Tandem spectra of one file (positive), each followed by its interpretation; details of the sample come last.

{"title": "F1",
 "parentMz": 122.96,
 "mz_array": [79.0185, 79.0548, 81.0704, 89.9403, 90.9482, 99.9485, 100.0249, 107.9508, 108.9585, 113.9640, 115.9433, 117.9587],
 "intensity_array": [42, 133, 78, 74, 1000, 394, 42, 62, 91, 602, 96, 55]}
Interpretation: Reads as inorganic or metal-containing ion. (p = 0.80). Eluted at 719 s.

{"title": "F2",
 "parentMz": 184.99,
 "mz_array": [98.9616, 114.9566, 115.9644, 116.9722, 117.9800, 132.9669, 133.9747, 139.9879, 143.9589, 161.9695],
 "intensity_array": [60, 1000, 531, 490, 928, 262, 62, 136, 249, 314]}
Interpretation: Reads as inorganic or metal-containing ion. (p = 0.80). Eluted at 717 s.

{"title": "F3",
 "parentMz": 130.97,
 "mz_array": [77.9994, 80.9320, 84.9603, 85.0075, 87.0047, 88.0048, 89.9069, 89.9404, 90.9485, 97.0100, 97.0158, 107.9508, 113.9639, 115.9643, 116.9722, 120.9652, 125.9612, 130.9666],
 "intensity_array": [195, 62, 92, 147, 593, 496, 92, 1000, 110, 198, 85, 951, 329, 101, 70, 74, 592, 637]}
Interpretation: Reads as inorganic or metal-containing ion. (p = 0.80). Eluted at 718 s.

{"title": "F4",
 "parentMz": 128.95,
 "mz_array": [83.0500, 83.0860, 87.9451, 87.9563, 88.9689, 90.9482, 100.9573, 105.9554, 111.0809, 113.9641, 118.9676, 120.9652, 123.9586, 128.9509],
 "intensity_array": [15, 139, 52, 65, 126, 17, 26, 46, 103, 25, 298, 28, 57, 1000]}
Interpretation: Reads as inorganic or metal-containing ion. (p = 0.80). Eluted at 719 s.

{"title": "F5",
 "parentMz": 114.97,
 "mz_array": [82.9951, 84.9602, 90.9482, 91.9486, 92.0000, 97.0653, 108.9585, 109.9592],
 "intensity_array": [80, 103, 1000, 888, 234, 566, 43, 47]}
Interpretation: Reads as inorganic or metal-containing ion. (p = 0.80). Eluted at 719 s.

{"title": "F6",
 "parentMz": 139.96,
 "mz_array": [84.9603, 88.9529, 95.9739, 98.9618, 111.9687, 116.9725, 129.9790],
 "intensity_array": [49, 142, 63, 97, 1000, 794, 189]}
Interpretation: Reads as inorganic or metal-containing ion. (p = 0.80). Eluted at 717 s.

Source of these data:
Instrument: Q Exactive
Study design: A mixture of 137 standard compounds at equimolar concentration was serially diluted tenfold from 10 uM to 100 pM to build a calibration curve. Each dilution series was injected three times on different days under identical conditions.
Run type: standard
Material: mixture of 137 standard compounds
Dose: 1 nM
Method: Q Exactive
Project: 137 Standarts QE No Background
MassIVE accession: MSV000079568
